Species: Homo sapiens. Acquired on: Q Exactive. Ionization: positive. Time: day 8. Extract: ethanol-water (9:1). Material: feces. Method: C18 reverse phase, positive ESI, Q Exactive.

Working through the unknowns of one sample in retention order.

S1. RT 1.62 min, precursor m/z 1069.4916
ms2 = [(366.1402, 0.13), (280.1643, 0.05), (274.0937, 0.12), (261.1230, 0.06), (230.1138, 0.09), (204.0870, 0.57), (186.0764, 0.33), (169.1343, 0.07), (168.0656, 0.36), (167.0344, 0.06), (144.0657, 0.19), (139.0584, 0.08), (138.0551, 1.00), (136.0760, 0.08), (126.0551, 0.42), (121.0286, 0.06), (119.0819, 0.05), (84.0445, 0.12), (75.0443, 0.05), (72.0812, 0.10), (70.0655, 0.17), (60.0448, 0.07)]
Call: By mass alone: 169.1343 C9H17N2O+, 144.0657 C6H10NO3+, 84.0445 C4H6NO+, 72.0812 C4H10N+, 70.0655 C4H8N+, 60.0448 C2H6NO+.

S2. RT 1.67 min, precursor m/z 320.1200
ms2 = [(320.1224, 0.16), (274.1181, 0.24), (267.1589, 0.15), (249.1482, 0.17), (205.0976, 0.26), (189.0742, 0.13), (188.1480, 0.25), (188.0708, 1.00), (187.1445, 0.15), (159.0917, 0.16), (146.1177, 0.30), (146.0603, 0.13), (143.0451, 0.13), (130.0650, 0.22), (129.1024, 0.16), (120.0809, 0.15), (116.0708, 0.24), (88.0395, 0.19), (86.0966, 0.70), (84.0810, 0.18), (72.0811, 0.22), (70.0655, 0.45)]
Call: By mass alone: 159.0917 C10H11N2+, 130.0650 C9H8N+, 120.0809 C8H10N+, 116.0708 C5H10NO2+, 88.0395 C3H6NO2+, 86.0966 C5H12N+, 84.0810 C5H10N+, 72.0811 C4H10N+, 70.0655 C4H8N+.

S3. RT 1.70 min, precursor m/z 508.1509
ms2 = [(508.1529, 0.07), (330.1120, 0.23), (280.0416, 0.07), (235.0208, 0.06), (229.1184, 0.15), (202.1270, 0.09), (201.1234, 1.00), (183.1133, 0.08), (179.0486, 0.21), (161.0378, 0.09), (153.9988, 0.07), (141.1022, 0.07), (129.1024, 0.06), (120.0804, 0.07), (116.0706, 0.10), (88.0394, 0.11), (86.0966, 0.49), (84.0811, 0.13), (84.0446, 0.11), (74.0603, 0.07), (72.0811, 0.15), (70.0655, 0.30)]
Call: By mass alone: 120.0804 C8H10N+, 116.0706 C5H10NO2+, 88.0394 C3H6NO2+, 86.0966 C5H12N+, 84.0811 C5H10N+, 84.0446 C4H6NO+, 74.0603 C3H8NO+, 72.0811 C4H10N+, 70.0655 C4H8N+.

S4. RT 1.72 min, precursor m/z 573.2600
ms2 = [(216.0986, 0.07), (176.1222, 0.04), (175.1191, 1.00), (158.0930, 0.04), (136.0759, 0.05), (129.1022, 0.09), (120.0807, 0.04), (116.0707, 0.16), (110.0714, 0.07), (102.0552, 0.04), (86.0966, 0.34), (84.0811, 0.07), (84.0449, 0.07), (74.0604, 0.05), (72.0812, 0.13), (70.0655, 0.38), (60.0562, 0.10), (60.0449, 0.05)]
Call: Formula candidates: C25H41N4O9S+ (100% of fragment height). By mass alone: 116.0707 C5H10NO2+, 86.0966 C5H12N+, 84.0811 C5H10N+, 84.0449 C4H6NO+, 74.0604 C3H8NO+, 72.0812 C4H10N+, 70.0655 C4H8N+.

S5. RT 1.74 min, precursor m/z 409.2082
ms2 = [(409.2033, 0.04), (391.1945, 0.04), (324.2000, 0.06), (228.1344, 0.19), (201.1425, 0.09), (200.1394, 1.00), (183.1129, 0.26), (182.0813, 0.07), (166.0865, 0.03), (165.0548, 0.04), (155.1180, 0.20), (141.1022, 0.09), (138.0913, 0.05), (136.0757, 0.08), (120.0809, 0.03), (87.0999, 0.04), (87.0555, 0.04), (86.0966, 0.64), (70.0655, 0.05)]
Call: [M+H]+ of C19H28N4O6; a weak lead is Asn-Leu-Tyr, CC(C)CC(NC(=O)C(N)CC(N)=O)C(=O)NC(Cc1ccc(O)cc1)C(=O)O or something close to it. Likely class: Polypeptides. Confidence 0.52.
Peaks:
  228.1344 C10H18N3O3+
  200.1394 C9H18N3O2+
  183.1129 C9H15N2O2+
  182.0813 C9H12NO3+
  155.1180 C8H15N2O+
  141.1022 C7H13N2O+
  138.0913 C8H12NO+
  136.0757 C8H10NO+
  87.0555 C3H7N2O+
  86.0966 C5H12N+
  70.0655 C4H8N+
Candidates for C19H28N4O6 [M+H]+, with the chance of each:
  Asn-Leu-Tyr, CC(C)CC(NC(=O)C(N)CC(N)=O)C(=O)NC(Cc1ccc(O)cc1)C(=O)O (42%)
  Asn-Ile-Tyr, CCC(C)C(NC(=O)C(N)CC(N)=O)C(=O)NC(Cc1ccc(O)cc1)C(=O)O (10%)
  none of these (48%)

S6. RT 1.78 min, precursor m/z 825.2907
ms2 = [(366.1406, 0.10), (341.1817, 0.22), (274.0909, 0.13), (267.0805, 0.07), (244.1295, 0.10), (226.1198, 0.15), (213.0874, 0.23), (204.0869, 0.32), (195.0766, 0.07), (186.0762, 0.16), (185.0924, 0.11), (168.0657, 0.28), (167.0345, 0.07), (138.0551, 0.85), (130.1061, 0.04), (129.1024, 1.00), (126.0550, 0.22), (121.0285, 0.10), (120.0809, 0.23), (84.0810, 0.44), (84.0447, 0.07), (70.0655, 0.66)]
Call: By mass alone: 120.0809 C8H10N+, 84.0810 C5H10N+, 84.0447 C4H6NO+, 70.0655 C4H8N+.

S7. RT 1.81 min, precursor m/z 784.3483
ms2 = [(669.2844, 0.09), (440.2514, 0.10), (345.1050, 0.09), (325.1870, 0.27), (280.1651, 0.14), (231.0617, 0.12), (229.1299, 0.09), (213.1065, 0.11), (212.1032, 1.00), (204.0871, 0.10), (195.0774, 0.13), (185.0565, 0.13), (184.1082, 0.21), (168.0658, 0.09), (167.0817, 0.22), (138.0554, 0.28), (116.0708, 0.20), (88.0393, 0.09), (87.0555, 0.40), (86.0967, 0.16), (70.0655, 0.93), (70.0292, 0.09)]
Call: By mass alone: 116.0708 C5H10NO2+, 88.0393 C3H6NO2+, 87.0555 C3H7N2O+, 86.0967 C5H12N+, 70.0655 C4H8N+, 70.0292 C3H4NO+.

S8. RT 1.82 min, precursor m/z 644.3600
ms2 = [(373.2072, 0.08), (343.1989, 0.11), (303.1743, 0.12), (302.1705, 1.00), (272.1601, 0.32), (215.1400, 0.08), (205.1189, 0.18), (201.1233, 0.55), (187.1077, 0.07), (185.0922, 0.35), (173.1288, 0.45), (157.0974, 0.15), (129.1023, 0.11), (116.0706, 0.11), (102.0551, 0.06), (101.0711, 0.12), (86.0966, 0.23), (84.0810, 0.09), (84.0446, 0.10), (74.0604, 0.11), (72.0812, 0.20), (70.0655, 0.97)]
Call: By mass alone: 116.0706 C5H10NO2+, 102.0551 C4H8NO2+, 101.0711 C4H9N2O+, 86.0966 C5H12N+, 84.0810 C5H10N+, 84.0446 C4H6NO+, 74.0604 C3H8NO+, 72.0812 C4H10N+, 70.0655 C4H8N+.

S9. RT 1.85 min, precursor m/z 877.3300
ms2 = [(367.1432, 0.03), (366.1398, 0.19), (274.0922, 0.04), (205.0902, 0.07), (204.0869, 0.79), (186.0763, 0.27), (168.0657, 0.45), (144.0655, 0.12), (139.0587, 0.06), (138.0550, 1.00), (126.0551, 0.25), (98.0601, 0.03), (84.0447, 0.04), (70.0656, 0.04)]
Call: Ion formula probably C34H57N2O24+. Likely class: Organooxygen compounds. Confidence 0.78.
Peaks:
  366.1398 C14H24NO10+
  274.0922 C11H16NO7+
  204.0869 C8H14NO5+
  186.0763 C8H12NO4+
  168.0657 C8H10NO3+
  144.0655 C6H10NO3+
  138.0550 C7H8NO2+
  126.0551 C6H8NO2+
  84.0447 C4H6NO+

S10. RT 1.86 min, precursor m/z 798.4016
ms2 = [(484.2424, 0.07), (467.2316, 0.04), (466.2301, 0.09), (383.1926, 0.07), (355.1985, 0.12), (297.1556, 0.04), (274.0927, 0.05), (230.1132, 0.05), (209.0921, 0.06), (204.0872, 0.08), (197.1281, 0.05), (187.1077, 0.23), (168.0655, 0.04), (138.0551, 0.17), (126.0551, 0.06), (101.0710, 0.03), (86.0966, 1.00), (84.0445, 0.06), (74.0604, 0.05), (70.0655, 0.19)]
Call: By mass alone: 86.0966 C5H12N+, 84.0445 C4H6NO+, 74.0604 C3H8NO+, 70.0655 C4H8N+.

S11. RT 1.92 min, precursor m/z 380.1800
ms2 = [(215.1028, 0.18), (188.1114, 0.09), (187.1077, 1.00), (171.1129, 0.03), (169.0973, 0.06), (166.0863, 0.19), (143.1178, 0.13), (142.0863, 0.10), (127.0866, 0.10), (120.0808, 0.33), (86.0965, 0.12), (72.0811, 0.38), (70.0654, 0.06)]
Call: [M+H]+ of C18H25N3O6; a weak lead is Asp-Val-Phe, CC(C)C(NC(=O)C(N)CC(=O)O)C(=O)NC(Cc1ccccc1)C(=O)O or something close to it. Confidence 0.67.
Peaks:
  215.1028 C9H15N2O4+
  187.1077 C8H15N2O3+
  169.0973 C8H13N2O2+
  166.0863 C9H12NO2+
  143.1178 C7H15N2O+
  142.0863 C7H12NO2+
  127.0866 C6H11N2O+
  120.0808 C8H10N+
  86.0965 C5H12N+
  72.0811 C4H10N+
  70.0654 C4H8N+
Candidates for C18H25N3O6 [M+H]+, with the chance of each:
  Asp-Val-Phe, CC(C)C(NC(=O)C(N)CC(=O)O)C(=O)NC(Cc1ccccc1)C(=O)O (67%)
  none of these (33%)

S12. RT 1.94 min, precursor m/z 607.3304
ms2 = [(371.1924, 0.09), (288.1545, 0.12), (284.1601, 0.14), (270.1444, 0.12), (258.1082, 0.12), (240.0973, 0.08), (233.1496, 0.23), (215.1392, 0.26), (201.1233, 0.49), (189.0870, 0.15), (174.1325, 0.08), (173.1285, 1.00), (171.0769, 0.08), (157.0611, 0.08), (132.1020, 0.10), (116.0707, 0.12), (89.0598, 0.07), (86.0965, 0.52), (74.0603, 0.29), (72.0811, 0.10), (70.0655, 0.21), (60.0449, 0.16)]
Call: By mass alone: 116.0707 C5H10NO2+, 89.0598 C4H9O2+, 86.0965 C5H12N+, 74.0603 C3H8NO+, 72.0811 C4H10N+, 70.0655 C4H8N+, 60.0449 C2H6NO+.

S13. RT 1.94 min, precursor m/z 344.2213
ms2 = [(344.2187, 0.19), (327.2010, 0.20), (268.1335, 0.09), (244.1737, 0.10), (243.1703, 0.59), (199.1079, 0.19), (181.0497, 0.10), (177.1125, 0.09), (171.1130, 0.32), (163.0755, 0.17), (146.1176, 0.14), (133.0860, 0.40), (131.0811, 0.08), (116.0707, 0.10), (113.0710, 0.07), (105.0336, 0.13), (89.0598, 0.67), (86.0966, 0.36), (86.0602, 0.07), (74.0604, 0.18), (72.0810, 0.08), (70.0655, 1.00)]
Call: Ion formula probably C21H30NO3+. The call may need more than this one scan. Confidence 0.57.
Peaks:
  344.2187 C21H30NO3+ precursor
  163.0755 C10H11O2+
  146.1176 C7H16NO2+
  116.0707 C5H10NO2+
  105.0336 C7H5O+
  86.0966 C5H12N+
  86.0602 C4H8NO+
  74.0604 C3H8NO+
  72.0810 C4H10N+
  70.0655 C4H8N+
Candidates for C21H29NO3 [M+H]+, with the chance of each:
  CCCCCCCCCc1c(C)c(=O)c2ccccc2n1OC(C)=O (18%)
  (2-nonyl-4-oxoquinolin-1-yl)methyl acetate, CCCCCCCCCc1cc(=O)c2ccccc2n1COC(C)=O (4%)
  none of these (78%)

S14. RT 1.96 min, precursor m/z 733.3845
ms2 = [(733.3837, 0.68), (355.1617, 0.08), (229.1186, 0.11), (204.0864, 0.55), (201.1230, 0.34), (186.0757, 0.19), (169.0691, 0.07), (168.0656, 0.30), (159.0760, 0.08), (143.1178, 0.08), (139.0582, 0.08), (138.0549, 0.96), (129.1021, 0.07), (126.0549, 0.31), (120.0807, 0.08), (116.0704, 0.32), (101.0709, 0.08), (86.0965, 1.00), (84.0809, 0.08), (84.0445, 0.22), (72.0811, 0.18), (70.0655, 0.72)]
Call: By mass alone: 159.0760 C6H11N2O3+, 120.0807 C8H10N+, 116.0704 C5H10NO2+, 101.0709 C4H9N2O+, 86.0965 C5H12N+, 84.0809 C5H10N+, 84.0445 C4H6NO+, 72.0811 C4H10N+, 70.0655 C4H8N+.

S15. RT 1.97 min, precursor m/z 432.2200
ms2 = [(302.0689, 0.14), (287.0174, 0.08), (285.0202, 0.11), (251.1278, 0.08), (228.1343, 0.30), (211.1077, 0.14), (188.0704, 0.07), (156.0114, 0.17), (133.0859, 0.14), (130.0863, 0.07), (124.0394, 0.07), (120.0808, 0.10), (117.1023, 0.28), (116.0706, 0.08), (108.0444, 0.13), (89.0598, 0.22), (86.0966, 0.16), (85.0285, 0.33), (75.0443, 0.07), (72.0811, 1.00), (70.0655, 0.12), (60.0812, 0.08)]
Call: By mass alone: 120.0808 C8H10N+, 117.1023 C5H13N2O+, 116.0706 C5H10NO2+, 89.0598 C4H9O2+, 86.0966 C5H12N+, 85.0285 C4H5O2+, 75.0443 C3H7O2+, 72.0811 C4H10N+, 70.0655 C4H8N+, 60.0812 C3H10N+.

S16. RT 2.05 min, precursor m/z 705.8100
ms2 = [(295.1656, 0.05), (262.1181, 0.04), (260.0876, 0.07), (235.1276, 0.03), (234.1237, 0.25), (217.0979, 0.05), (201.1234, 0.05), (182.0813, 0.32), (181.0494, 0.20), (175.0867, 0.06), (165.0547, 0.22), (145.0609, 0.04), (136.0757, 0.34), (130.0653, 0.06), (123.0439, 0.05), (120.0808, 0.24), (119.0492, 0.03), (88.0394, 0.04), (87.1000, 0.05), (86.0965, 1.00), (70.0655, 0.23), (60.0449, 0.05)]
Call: By mass alone: 130.0653 C9H8N+, 120.0808 C8H10N+, 86.0965 C5H12N+, 70.0655 C4H8N+, 60.0449 C2H6NO+.

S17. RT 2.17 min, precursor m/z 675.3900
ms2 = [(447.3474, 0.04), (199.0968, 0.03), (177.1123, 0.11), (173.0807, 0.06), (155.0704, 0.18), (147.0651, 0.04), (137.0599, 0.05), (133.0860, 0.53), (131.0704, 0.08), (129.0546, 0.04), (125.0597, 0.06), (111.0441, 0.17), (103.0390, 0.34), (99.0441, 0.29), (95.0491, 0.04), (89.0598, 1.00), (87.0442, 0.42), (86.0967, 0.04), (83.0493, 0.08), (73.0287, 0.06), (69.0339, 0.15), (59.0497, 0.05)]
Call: By mass alone: 103.0390 C4H7O3+, 89.0598 C4H9O2+, 87.0442 C4H7O2+, 73.0287 C3H5O2+, 69.0339 C4H5O+.

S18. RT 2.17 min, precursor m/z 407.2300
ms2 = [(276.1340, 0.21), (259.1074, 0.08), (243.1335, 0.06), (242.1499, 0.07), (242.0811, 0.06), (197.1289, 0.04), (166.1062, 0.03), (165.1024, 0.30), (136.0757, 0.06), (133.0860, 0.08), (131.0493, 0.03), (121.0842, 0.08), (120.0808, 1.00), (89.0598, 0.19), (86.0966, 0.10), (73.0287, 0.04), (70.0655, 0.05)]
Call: [M+H]+ of C20H30N4O5; a weak lead is Phe-Gln-Leu, CC(C)CC(NC(=O)C(CCC(N)=O)NC(=O)C(N)Cc1ccccc1)C(=O)O or something close to it. Likely class: Polypeptides. Confidence 0.52.
Peaks:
  276.1340 C14H18N3O3+
  259.1074 C14H15N2O3+
  243.1335 C11H19N2O4+
  242.1499 C11H20N3O3+
  165.1024 C9H13N2O+
  136.0757 C8H10NO+
  120.0808 C8H10N+
  86.0966 C5H12N+
  70.0655 C4H8N+
Candidates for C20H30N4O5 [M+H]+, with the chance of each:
  Phe-Gln-Leu, CC(C)CC(NC(=O)C(CCC(N)=O)NC(=O)C(N)Cc1ccccc1)C(=O)O (15%)
  Phe-Gln-Ile, CCC(C)C(NC(=O)C(CCC(N)=O)NC(=O)C(N)Cc1ccccc1)C(=O)O (8%)
  none of these (77%)

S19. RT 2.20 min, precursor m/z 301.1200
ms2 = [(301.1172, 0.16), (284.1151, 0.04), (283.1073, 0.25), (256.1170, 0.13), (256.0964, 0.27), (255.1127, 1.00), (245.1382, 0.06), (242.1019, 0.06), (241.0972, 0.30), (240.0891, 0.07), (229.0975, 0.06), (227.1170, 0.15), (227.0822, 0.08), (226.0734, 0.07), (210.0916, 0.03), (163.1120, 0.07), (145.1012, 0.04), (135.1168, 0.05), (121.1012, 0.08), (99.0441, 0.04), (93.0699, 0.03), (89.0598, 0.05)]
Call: C16H17N2O4+; most likely C16H16N2O4 as [M+H]+. No structure assigned. Confidence 0.81.
Peaks:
  301.1172 C16H17N2O4+ precursor
  283.1073 C16H15N2O3+
  256.0964 C15H14NO3+
  255.1127 C15H15N2O2+
  241.0972 C14H13N2O2+
  229.0975 C13H13N2O2+
  227.1170 C14H15N2O+
  227.0822 C13H11N2O2+
  145.1012 C11H13+
  121.1012 C9H13+
  99.0441 C5H7O2+

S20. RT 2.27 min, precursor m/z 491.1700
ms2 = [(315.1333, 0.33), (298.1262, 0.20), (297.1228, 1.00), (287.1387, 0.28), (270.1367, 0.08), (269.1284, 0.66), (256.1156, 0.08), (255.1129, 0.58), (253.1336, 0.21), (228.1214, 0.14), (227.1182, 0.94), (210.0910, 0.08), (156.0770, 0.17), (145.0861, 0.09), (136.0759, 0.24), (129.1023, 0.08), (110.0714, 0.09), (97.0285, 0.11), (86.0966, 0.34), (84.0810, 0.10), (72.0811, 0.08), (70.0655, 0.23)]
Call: By mass alone: 86.0966 C5H12N+, 84.0810 C5H10N+, 72.0811 C4H10N+, 70.0655 C4H8N+.

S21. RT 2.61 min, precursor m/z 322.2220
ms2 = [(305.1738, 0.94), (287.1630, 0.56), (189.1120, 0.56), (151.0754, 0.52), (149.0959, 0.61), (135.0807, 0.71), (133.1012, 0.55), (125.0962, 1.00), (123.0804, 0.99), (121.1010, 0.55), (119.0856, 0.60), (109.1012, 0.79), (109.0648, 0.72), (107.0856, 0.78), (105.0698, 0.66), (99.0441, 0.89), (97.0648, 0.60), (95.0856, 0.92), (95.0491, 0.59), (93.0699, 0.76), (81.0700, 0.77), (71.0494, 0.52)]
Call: Ion formula probably C15H32NO6+. Confidence 0.56.
Peaks:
  189.1120 C9H17O4+
  151.0754 C9H11O2+
  149.0959 C10H13O+
  135.0807 C9H11O+
  133.1012 C10H13+
  125.0962 C8H13O+
  123.0804 C8H11O+
  121.1010 C9H13+
  119.0856 C9H11+
  109.1012 C8H13+
  109.0648 C7H9O+
  107.0856 C8H11+
  105.0698 C8H9+
  99.0441 C5H7O2+
  97.0648 C6H9O+
  95.0856 C7H11+
  95.0491 C6H7O+
  93.0699 C7H9+
  81.0700 C6H9+
  71.0494 C4H7O+

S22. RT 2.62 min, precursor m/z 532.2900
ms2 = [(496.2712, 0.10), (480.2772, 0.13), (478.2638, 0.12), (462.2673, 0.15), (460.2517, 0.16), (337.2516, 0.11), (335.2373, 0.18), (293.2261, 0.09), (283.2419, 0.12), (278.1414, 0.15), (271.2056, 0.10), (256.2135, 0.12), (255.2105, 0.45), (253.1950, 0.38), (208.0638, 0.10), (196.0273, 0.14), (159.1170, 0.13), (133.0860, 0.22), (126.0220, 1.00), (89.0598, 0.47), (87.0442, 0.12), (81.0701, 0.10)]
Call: C26H46NO8S+; most likely C26H45NO8S as [M+H]+. No structure assigned. Likely class: Steroids and steroid derivatives. Confidence 0.88.
Peaks:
  496.2712 C26H42NO6S+
  478.2638 C26H40NO5S+
  460.2517 C26H38NO4S+
  337.2516 C24H33O+
  335.2373 C24H31O+
  283.2419 C21H31+
  278.1414 C12H24NO4S+
  271.2056 C19H27O+
  255.2105 C19H27+
  253.1950 C19H25+
  208.0638 C7H14NO4S+
  196.0273 C5H10NO5S+
  159.1170 C12H15+
  133.0860 C6H13O3+
  126.0220 C2H8NO3S+
  89.0598 C4H9O2+
  87.0442 C4H7O2+
  81.0701 C6H9+
